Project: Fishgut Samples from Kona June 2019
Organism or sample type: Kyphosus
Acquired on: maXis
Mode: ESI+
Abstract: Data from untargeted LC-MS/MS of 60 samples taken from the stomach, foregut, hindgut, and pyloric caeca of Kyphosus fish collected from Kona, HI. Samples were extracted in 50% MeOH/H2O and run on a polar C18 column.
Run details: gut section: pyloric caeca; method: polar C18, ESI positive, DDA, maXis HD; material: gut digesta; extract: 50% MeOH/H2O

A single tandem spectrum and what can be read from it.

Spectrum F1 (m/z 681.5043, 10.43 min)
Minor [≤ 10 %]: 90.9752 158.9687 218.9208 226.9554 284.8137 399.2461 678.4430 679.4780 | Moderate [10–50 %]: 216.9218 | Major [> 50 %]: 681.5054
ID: Reads as inorganic or metal-containing ion.
